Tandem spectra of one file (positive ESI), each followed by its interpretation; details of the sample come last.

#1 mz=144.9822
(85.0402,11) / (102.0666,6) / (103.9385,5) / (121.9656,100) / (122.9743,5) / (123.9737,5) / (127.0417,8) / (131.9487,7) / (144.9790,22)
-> Tentative composition C2H7ClO3P+. This scan alone may not settle the call. Much of the strong signal is not assigned to this ion. tR 9.1 min.

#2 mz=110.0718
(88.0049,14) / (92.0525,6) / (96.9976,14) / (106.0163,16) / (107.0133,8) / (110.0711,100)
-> Likely formula C5H7N3 ([M+H]+, ion C5H8N3+). tR 8.6 min.

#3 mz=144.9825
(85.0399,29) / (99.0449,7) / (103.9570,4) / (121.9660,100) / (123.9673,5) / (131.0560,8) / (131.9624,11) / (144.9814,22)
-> Likely inorganic or metal-containing ion. (p = 0.80). tR 9.0 min.

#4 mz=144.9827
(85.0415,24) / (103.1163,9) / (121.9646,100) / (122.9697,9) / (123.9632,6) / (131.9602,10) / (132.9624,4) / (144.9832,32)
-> Likely inorganic or metal-containing ion. (p = 0.80). tR 8.8 min.

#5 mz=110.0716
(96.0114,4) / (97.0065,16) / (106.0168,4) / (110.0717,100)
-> Likely formula C5H7N3 ([M+H]+, ion C5H8N3+). tR 8.6 min.

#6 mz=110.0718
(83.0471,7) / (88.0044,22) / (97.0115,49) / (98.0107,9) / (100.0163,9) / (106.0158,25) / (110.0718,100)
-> Likely formula C5H7N3 ([M+H]+, ion C5H8N3+). tR 8.5 min.

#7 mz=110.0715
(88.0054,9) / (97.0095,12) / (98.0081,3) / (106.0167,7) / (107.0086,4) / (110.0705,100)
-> Likely formula C5H7N3 ([M+H]+, ion C5H8N3+). tR 8.6 min.

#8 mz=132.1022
(86.0961,100) [C5H12N+] / (98.0123,5) / (112.0179,6) / (113.9227,5) / (116.0501,6) / (121.0219,7) / (121.9633,5) / (132.1001,28)
-> Likely formula C6H13NO2 ([M+H]+, ion C6H14NO2+). Class: Carboxylic acids and derivatives. This scan alone may not settle the call. (p = 0.89). tR 8.6 min.
Structure candidates for C6H13NO2 [M+H]+, most likely first: Leucine, CC(C)CC(N)C(=O)O (0.20); Isoleucine, CCC(C)C(N)C(=O)O (0.04); not listed (0.76)

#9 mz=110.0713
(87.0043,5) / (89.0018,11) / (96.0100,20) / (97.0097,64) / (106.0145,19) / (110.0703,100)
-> Likely formula C5H7N3 ([M+H]+, ion C5H8N3+). tR 8.4 min.

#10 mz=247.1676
(80.9430,4) / (83.0604,4) / (124.0874,100) [C6H10N3+] / (125.0876,6) / (131.0603,4) / (137.9883,3) / (142.0788,5) / (148.0869,19) [C8H10N3+] / (178.8829,5) / (186.1004,4) / (189.1183,15) / (204.0971,4) / (205.0911,4) / (206.1370,7)
-> Tentative composition C12H19N6+. This scan alone may not settle the call. (p = 0.89). tR 8.7 min.

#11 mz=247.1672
(80.9484,11) / (118.0661,3) / (124.0874,100) [C6H10N3+] / (148.0886,16) / (178.0474,6) / (182.9601,7) / (189.1201,5) / (190.1198,4) / (207.1221,4) / (230.0345,5) / (247.1672,7) [C12H19N6+ (precursor)]
-> Tentative composition C12H19N6+. This scan alone may not settle the call. (p = 0.90). tR 8.7 min.

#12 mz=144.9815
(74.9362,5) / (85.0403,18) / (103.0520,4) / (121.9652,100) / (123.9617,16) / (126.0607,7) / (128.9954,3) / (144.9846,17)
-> Tentative composition C2H7ClO3P+. This scan alone may not settle the call. Much of the strong signal is not assigned to this ion. tR 9.0 min.

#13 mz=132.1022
(86.0972,100) [C5H12N+] / (98.0085,7) / (109.0114,6) / (110.0178,7) / (115.9632,5) / (116.9720,7) / (121.0160,8) / (132.1019,86) [C6H14NO2+ (precursor)]
-> Likely formula C6H13NO2 ([M+H]+, ion C6H14NO2+). Class: Carboxylic acids and derivatives. This scan alone may not settle the call. (p = 0.93). tR 8.5 min.
Structure candidates for C6H13NO2 [M+H]+, most likely first: Leucine, CC(C)CC(N)C(=O)O (0.47); Isoleucine, CCC(C)C(N)C(=O)O (0.06); not listed (0.47)

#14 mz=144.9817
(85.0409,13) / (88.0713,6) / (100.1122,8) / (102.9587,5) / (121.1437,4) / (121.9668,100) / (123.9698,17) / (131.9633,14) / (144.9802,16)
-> The ion is C2H7ClO3P+. This scan alone may not settle the call. Much of the strong signal is not assigned to this ion. tR 8.9 min.

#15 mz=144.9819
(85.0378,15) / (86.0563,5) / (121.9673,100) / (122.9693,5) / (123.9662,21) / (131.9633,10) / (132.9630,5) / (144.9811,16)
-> Likely inorganic or metal-containing ion. (p = 0.80). tR 9.1 min.

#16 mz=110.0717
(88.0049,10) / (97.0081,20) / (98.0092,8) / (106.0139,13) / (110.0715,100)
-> The ion is C5H8N3+. This scan alone may not settle the call. tR 8.4 min.

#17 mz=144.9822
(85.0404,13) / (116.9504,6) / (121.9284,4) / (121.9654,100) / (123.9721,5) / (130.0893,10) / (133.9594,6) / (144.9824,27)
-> Tentative composition C2H7ClO3P+. Much of the strong signal is not assigned to this ion. tR 8.9 min.

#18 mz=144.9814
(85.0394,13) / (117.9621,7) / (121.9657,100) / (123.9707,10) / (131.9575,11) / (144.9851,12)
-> Tentative composition C2H7ClO3P+. This scan alone may not settle the call. Much of the strong signal is not assigned to this ion. tR 8.9 min.

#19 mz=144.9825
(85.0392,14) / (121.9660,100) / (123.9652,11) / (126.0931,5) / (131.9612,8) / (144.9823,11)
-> Tentative composition C5H2N2NaS+. Much of the strong signal is not assigned to this ion. tR 8.8 min.

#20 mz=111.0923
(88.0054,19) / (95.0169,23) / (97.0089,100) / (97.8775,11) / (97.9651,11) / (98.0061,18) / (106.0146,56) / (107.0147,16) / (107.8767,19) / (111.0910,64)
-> Tentative composition C6H11N2+. tR 8.4 min.

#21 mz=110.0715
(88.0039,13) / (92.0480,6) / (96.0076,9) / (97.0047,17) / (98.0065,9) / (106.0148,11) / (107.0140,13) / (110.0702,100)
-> Likely formula C5H7N3 ([M+H]+, ion C5H8N3+). tR 8.7 min.

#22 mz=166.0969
(81.0425,5) / (84.0401,2) / (120.0806,31) / (123.0665,2) / (123.0950,2) / (124.0618,3) / (124.0869,72) [C6H10N3+] / (125.0726,8) / (126.0743,4) / (147.0902,3) / (148.0859,4) / (149.0757,3) / (150.0518,2) / (166.0979,100) [C8H12N3O+ (precursor)]
-> Tentative composition C8H12N3O+. This scan alone may not settle the call. (p = 0.53). tR 8.7 min.

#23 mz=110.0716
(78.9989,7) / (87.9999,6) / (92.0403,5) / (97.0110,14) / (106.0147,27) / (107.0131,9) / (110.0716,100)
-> Likely formula C5H7N3 ([M+H]+, ion C5H8N3+). tR 8.5 min.

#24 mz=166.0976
(80.9525,2) / (84.0439,6) [C4H6NO+] / (107.9721,2) / (120.0806,31) / (123.0958,5) / (124.0875,58) [C6H10N3+] / (125.0704,6) [C6H9N2O+] / (125.0887,7) / (126.0949,2) / (148.0852,4) / (149.0696,5) / (151.1032,2) / (166.0978,100) [C8H12N3O+ (precursor)]
-> Likely formula C8H11N3O ([M+H]+, ion C8H12N3O+). (p = 0.85). tR 8.7 min.

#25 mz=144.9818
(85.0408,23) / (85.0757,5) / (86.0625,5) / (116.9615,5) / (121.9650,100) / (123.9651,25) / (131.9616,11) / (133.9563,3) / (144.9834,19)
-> Likely inorganic or metal-containing ion. (p = 0.80). tR 9.1 min.

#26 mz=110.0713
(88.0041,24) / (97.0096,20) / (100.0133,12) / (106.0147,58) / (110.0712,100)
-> Likely formula C5H7N3 ([M+H]+, ion C5H8N3+). tR 8.7 min.

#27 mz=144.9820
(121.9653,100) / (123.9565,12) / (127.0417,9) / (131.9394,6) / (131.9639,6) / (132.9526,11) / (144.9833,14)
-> Likely inorganic or metal-containing ion. (p = 0.80). tR 8.6 min.

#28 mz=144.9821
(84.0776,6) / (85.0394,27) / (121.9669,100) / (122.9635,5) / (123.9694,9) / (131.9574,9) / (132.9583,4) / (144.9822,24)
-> Likely inorganic or metal-containing ion. (p = 0.80). tR 8.9 min.

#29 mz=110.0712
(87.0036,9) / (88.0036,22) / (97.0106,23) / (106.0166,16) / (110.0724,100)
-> Likely formula C5H7N3 ([M+H]+, ion C5H8N3+). tR 8.4 min.

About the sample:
Organism or sample type: Escherichia coli
Mass spectrometer: maXis 4G
Preparation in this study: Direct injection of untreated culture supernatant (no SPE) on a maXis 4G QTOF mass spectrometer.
This injection: material: culture supernatant; extract: untreated, no SPE; method: direct injection, maXis 4G; setting: American Gut bloom isolates
Title: AMG Bloom Attack untreated supernatant
Repository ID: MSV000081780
